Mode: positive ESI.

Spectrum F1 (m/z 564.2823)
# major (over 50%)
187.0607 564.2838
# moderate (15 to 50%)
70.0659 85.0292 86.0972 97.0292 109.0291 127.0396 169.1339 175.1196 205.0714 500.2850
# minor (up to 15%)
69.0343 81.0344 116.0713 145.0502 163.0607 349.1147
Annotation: Low-mass fragments fit 163.0607 C6H11O5+, 145.0502 C6H9O4+, 127.0396 C6H7O3+, 116.0713 C5H10NO2+, 109.0291 C6H5O2+, 97.0292 C5H5O2+, 86.0972 C5H12N+, 85.0292 C4H5O2+, 81.0344 C5H5O+, 70.0659 C4H8N+, 69.0343 C4H5O+. Retention time: 97 s.

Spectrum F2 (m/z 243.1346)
# major (over 50%)
152.0710 [C8H10NO2+ loss of C3H9NO2] 198.0758 225.1239 [C11H17N2O3+ loss of H2O] 243.1349 [C11H19N2O4+ (precursor)]
# moderate (15 to 50%)
70.0659 [C4H8N+] 80.0501 [C5H6N+] 81.0342 [C5H5O+] 84.0816 [C5H10N+] 87.0446 [C4H7O2+] 98.0608 [C5H8NO+] 107.0497 [C7H7O+] 124.0762 [C7H10NO+] 138.0553 [C7H8NO2+] 180.0662 [C9H10NO3+ loss of C2H9NO] 198.1129 [C10H16NO3+ loss of CH3NO] 207.1133 [C11H15N2O2+ loss of 2 H2O] 226.0722 226.1049
Annotation: The ion is C11H19N2O4+. (p = 1.00). Retention time: 110 s.
Ranked candidates: Etilevodopa, CCOC(=O)C(N)Cc1ccc(O)c(O)c1 as [M+NH4]+, p=0.29 | Bicycloamid, CCCC1C(O)=NC2CCC(O)=NC2(O)C1O as [M+H]+, p=0.03 | other, p=0.68

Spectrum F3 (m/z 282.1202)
# major (over 50%)
70.0659 [C4H8N+] 265.1302
# moderate (15 to 50%)
112.0875 [C5H10N3+] 134.0968 [C9H12N+] 162.0917
# minor (up to 15%)
94.0658 [C6H8N+] 95.0611 [C5H7N2+] 108.0450 [C6H6NO+] 110.0606 [C6H8NO+] 120.0449 [C7H6NO+] 132.0812 [C9H10N+] 136.0622 [C5H6N5+] 161.1077 [C10H13N2+] 178.0867 204.1138 205.0976 206.0816 248.1035
Annotation: Best ion formula, uncertain: C11H16N5O4+. (p = 0.63). Retention time: 101 s.

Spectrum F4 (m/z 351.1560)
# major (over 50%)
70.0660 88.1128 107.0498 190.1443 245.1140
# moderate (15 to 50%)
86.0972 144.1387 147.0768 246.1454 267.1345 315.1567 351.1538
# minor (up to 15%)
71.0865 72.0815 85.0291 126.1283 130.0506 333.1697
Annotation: Tentative formulas, best first: C17H23N2O6+, score 0.53. Top candidate: [M+H]+ of C17H22N2O6. If C17H23N2O6+: fragments: 267.1345 C13H19N2O4+, 245.1140 C10H17N2O5+, 147.0768 C5H11N2O3+, 144.1387 C8H18NO+, 130.0506 C5H8NO3+, 126.1283 C8H16N+, 107.0498 C7H7O+, 88.1128 C5H14N+, 86.0972 C5H12N+, 85.0291 C4H5O2+, 72.0815 C4H10N+, 71.0865 C5H11+, 70.0660 C4H8N+. Retention time: 112 s.

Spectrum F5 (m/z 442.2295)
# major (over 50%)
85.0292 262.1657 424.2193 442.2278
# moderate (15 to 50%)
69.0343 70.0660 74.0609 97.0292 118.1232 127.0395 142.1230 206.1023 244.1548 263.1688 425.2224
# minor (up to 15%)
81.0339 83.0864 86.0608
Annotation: Precursor loses H2O to 424.2193, C6H12O6 to 262.1657, C12H20O10 to 118.1232. Low-mass fragments fit 142.1230 C8H16NO+, 127.0395 C6H7O3+, 118.1232 C6H16NO+, 97.0292 C5H5O2+, 86.0608 C4H8NO+, 85.0292 C4H5O2+, 83.0864 C6H11+, 81.0339 C5H5O+, 74.0609 C3H8NO+, 69.0343 C4H5O+. Retention time: 112 s.

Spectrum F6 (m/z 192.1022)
# major (over 50%)
192.1022 [C11H14NO2+ (precursor)]
# moderate (15 to 50%)
133.0654 [C9H9O+ loss of C2H5NO] 175.0873
# minor (up to 15%)
58.0661 [C3H8N+] 70.0659 [C4H8N+] 86.0608 [C4H8NO+] 87.0447 [C4H7O2+] 96.0451 [C5H6NO+ loss of C6H8O] 98.0608 [C5H8NO+ loss of C6H6O] 105.0706 [C8H9+ loss of C3H5NO2] 108.0451 [C6H6NO+ loss of C5H8O] 126.0556 [C6H8NO2+ loss of C5H6] 145.0763 146.0607 [C9H8NO+ loss of C2H6O] 146.0962 147.0919 164.0709 [C9H10NO2+ loss of C2H4] 165.0551
Annotation: The ion is C11H14NO2+. (p = 0.95). Retention time: 97 s.

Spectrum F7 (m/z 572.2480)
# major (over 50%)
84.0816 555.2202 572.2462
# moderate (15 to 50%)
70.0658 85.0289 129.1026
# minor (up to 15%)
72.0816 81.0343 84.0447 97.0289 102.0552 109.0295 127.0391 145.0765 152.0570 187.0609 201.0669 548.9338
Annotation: Low-mass fragments fit 145.0765 C9H9N2+, 129.1026 C6H13N2O+, 109.0295 C6H5O2+, 102.0552 C4H8NO2+, 97.0289 C5H5O2+, 85.0289 C4H5O2+, 84.0816 C5H10N+, 84.0447 C4H6NO+, 81.0343 C5H5O+, 72.0816 C4H10N+, 70.0658 C4H8N+. Retention time: 98 s.

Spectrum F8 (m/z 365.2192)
# major (over 50%)
86.0972 [C5H12N+] 120.0813 [C8H10N+] 230.1390 281.1503 [C14H21N2O4+ loss of C4H8N2] 329.1717 347.1824 365.2183 [C18H29N4O4+ (precursor)]
# moderate (15 to 50%)
84.0815 [C5H10N+] 96.0451 [C5H6NO+] 107.0498 [C7H7O+] 129.1028 [C6H13N2O+] 130.0868 [C6H12NO2+] 147.1133 [C6H15N2O2+] 164.1074 [C10H14NO+] 168.0661 [C8H10NO3+] 212.1288 [C11H18NO3+] 282.1540 348.1672
Annotation: Ion C18H29N4O4+, likely [M+H]+ of C18H28N4O4; structure open. (p = 0.71). Retention time: 97 s.

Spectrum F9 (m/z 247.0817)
# major (over 50%)
123.0446 [C7H7O2+] 126.0555
# moderate (15 to 50%)
81.0343 [C5H5O+] 85.0292 [C4H5O2+] 86.0608 87.0449 [C4H7O2+] 97.0291 [C5H5O2+] 98.0608 108.0451 109.0291 [C6H5O2+] 127.0396 [C6H7O3+] 230.1041 230.1392 247.0794
# minor (up to 15%)
69.0343 [C4H5O+] 96.0690 99.0447 [C5H7O2+] 109.0767
Annotation: Best ion formula, uncertain: C10H15O7+. This spectrum alone may not be enough to confirm it. (p = 0.72). Retention time: 97 s.

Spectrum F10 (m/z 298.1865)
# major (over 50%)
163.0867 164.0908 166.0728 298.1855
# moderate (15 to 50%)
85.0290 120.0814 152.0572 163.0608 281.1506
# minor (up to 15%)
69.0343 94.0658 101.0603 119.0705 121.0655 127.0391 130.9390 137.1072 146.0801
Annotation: Best ion formula, uncertain: C12H28NO7+. Another ion of the same compound would help confirm this. Retention time: 106 s.

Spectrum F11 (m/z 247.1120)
# major (over 50%)
70.0660 [C4H8N+]
# moderate (15 to 50%)
247.1125 [C10H19N2O3S+ (precursor)]
# minor (up to 15%)
69.0343 [C4H5O+] 71.0693 81.0343 [C5H5O+] 85.0292 [C4H5O2+] 85.0656 [C5H9O+] 86.0609 95.0612 [C5H7N2+] 97.0291 [C5H5O2+] 98.0608 [C5H8NO+] 99.0448 107.0498 109.0291 [C6H5O2+] 127.0396 [C6H7O3+] 176.1189 230.1038 230.1384
Annotation: Best ion formula, uncertain: C10H19N2O3S+. This spectrum alone may not be enough to confirm it. (p = 0.58). Retention time: 108 s.
Ranked candidates for C10H18N2O3S [M+H]+: Prolyl-Methionine, CSCCC(NC(=O)C1CCCN1)C(=O)O, p=0.31 | other, p=0.69

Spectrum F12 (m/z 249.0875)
# major (over 50%)
135.0683 [C8H9NO+•] 137.0462 206.1180
# moderate (15 to 50%)
89.0604 [C4H9O2+] 107.0497 [C7H7O+] 123.0446 [C7H7O2+] 165.0551 [C9H9O3+ loss of C3H4N2O]
# minor (up to 15%)
71.0500 [C4H7O+] 85.0291 [C4H5O2+] 87.0449 [C4H7O2+] 88.0764 98.9849 119.0497 [C8H7O+] 146.0817 147.0446 [C9H7O2+] 206.0832 [C11H12NO3+ loss of HNCO] 233.0929 234.0769
Annotation: Best ion formula, uncertain: C12H13N2O4+. (p = 0.54). Retention time: 99 s.
Ranked candidates for C12H12N2O4 [M+H]+: 5-[(2,5-dimethoxyphenyl)methylidene]imidazolidine-2,4-dione, COc1ccc(OC)c(C=C2NC(=O)NC2=O)c1, p=0.04 | 4-[2-(2,4-dioxopentan-3-ylidene)hydrazinyl]benzoic acid, CC(=O)C(=NNc1ccc(C(=O)O)cc1)C(C)=O, p=0.04 | 4-[(2-hydroxy-4-oxopent-2-en-3-yl)diazenyl]benzoic acid, CC(=O)C(N=Nc1ccc(C(=O)O)cc1)=C(C)O, p=0.03 | other, p=0.89

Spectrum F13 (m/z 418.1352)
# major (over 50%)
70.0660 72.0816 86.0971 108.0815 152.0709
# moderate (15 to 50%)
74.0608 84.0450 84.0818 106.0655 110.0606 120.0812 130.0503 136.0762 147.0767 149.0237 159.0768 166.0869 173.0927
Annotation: Low-mass fragments fit 173.0927 C7H13N2O3+, 159.0768 C6H11N2O3+, 149.0237 C8H5O3+, 147.0767 C5H11N2O3+, 136.0762 C8H10NO+, 130.0503 C5H8NO3+, 120.0812 C8H10N+, 110.0606 C6H8NO+, 108.0815 C7H10N+, 106.0655 C7H8N+, 86.0971 C5H12N+, 84.0818 C5H10N+, 84.0450 C4H6NO+, 74.0608 C3H8NO+, 72.0816 C4H10N+, 70.0660 C4H8N+. Retention time: 100 s.

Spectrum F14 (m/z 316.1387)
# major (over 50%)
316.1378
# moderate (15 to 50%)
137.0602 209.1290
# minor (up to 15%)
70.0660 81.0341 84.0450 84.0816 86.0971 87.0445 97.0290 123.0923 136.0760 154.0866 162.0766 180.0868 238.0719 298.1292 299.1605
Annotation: Precursor loses H2O to 298.1292, C6H10O5 to 154.0866, C6H12O6 to 136.0760. Low-mass fragments fit 154.0866 C8H12NO2+, 136.0760 C8H10NO+, 123.0923 C7H11N2+, 97.0290 C5H5O2+, 87.0445 C4H7O2+, 86.0971 C5H12N+, 84.0816 C5H10N+, 84.0450 C4H6NO+, 81.0341 C5H5O+, 70.0660 C4H8N+. Retention time: 107 s.

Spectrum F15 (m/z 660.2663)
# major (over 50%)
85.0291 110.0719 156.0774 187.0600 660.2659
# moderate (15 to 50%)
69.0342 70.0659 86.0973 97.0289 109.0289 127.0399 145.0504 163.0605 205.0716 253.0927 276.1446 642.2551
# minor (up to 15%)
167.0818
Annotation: Low-mass fragments fit 156.0774 C6H10N3O2+, 145.0504 C6H9O4+, 127.0399 C6H7O3+, 110.0719 C5H8N3+, 109.0289 C6H5O2+, 97.0289 C5H5O2+, 86.0973 C5H12N+, 85.0291 C4H5O2+, 70.0659 C4H8N+, 69.0342 C4H5O+. Retention time: 103 s.

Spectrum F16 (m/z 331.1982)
# major (over 50%)
72.0816 [C4H10N+] 84.0816 [C5H10N+] 107.0497 [C7H7O+] 173.0452 [C7H9O5+]
# moderate (15 to 50%)
81.0343 [C5H5O+] 86.0972 [C5H12N+] 98.9850 108.0813 [C7H10N+] 127.0395 [C6H7O3+] 129.1027 [C6H13N2O+] 143.1185 [C7H15N2O+] 152.0699 [C6H8N4O+•] 161.0926 [C6H13N2O3+] 171.1138 [C8H15N2O2+] 189.1237 [C8H17N2O3+] 242.1501 247.9678 314.1236
Annotation: Best ion formula, uncertain: C14H27N4O5+. This spectrum alone may not be enough to confirm it. (p = 0.72). Retention time: 104 s.

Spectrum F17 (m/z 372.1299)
# major (over 50%)
86.0972 [C5H12N+] 108.0815 [C7H10N+] 152.0711 [C8H10NO2+] 211.1082 354.1192 [C16H20NO8+ loss of H2O]
# moderate (15 to 50%)
70.0659 [C4H8N+] 84.0815 [C5H10N+] 97.0292 [C5H5O2+] 107.0498 [C7H7O+] 116.0712 [C5H10NO2+] 118.1232 [C6H16NO+] 147.1132 151.0871 164.0711 [C9H10NO2+] 193.0990 248.1135 [C10H18NO6+] 355.1224 372.1264
Annotation: Ion C16H22NO9+, likely [M+H]+ of C16H21NO9; structure open. (p = 0.85). Retention time: 109 s.

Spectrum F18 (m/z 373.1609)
# major (over 50%)
86.0971 [C5H12N+] 152.0710 [C8H10NO2+] 373.1619 [C16H25N2O8+ (precursor)]
# moderate (15 to 50%)
84.0816 [C5H10N+] 108.0814 [C7H10N+] 147.1132 [C6H15N2O2+] 151.0870 [C8H11N2O+] 211.1082 [C10H15N2O3+]
# minor (up to 15%)
107.0498 [C7H7O+] 108.0528 129.1027 [C6H13N2O+] 130.0866 [C6H12NO2+] 134.0605 [C8H8NO+] 136.0760 [C8H10NO+] 193.0977 [C10H13N2O2+] 199.1812 249.1171 314.1227
Annotation: Best ion formula, uncertain: C16H25N2O8+. Another ion of the same compound would help confirm this. (p = 0.79). Retention time: 112 s.

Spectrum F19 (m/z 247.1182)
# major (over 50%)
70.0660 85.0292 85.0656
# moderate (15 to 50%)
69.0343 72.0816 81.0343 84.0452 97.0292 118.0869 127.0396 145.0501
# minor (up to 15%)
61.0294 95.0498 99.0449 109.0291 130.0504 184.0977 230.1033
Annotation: Precursor loses C6H10O5 to 85.0656. Low-mass fragments fit 145.0501 C6H9O4+, 127.0396 C6H7O3+, 118.0869 C5H12NO2+, 99.0449 C5H7O2+, 97.0292 C5H5O2+, 95.0498 C6H7O+, 85.0656 C5H9O+, 85.0292 C4H5O2+, 84.0452 C4H6NO+, 81.0343 C5H5O+, 72.0816 C4H10N+, 70.0660 C4H8N+, 69.0343 C4H5O+. Retention time: 111 s.

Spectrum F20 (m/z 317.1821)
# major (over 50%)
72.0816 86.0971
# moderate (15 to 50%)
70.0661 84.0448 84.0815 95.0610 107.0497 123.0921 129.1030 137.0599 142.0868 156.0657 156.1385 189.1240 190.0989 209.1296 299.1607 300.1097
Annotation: Low-mass fragments fit 142.0868 C7H12NO2+, 129.1030 C6H13N2O+, 123.0921 C7H11N2+, 107.0497 C7H7O+, 95.0610 C5H7N2+, 86.0971 C5H12N+, 84.0815 C5H10N+, 84.0448 C4H6NO+, 72.0816 C4H10N+. Retention time: 106 s.

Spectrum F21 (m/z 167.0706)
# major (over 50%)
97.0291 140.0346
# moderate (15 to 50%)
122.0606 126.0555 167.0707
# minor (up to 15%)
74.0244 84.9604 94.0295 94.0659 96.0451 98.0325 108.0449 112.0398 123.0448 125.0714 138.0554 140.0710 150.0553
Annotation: Ion C9H11O3+, likely [M+H]+ of C9H10O3; structure open. Retention time: 102 s.

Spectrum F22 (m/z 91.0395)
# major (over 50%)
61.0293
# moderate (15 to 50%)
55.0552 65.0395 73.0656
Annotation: Precursor loses CH2O to 61.0293. Retention time: 102 s.

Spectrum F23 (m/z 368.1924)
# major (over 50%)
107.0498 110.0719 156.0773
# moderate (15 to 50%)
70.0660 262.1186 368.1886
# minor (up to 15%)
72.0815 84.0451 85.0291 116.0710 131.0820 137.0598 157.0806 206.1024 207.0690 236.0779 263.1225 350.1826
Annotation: Precursor loses H2O to 350.1826. Low-mass fragments fit 156.0773 C6H10N3O2+, 131.0820 C5H11N2O2+, 116.0710 C5H10NO2+, 110.0719 C5H8N3+, 107.0498 C7H7O+, 85.0291 C4H5O2+, 84.0451 C4H6NO+, 72.0815 C4H10N+, 70.0660 C4H8N+. Retention time: 106 s.

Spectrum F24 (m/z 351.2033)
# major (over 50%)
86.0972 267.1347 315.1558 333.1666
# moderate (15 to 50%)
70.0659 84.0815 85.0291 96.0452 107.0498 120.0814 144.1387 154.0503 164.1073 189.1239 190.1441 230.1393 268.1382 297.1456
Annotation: Low-mass fragments fit 154.0503 C7H8NO3+, 144.1387 C8H18NO+, 120.0814 C8H10N+, 107.0498 C7H7O+, 96.0452 C5H6NO+, 86.0972 C5H12N+, 85.0291 C4H5O2+, 84.0815 C5H10N+, 70.0659 C4H8N+. Retention time: 100 s.

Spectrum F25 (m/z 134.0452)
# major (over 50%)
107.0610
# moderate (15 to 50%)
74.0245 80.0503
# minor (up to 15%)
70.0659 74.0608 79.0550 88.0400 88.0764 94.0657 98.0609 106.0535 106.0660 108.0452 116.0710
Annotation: The ion is C4H8NO4+. Some main peaks are unassigned, so the spectrum may be mixed. Retention time: 100 s.

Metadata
Species: Cyrtopodium glutiniferum
Acquired on: Q Exactive Plus
Study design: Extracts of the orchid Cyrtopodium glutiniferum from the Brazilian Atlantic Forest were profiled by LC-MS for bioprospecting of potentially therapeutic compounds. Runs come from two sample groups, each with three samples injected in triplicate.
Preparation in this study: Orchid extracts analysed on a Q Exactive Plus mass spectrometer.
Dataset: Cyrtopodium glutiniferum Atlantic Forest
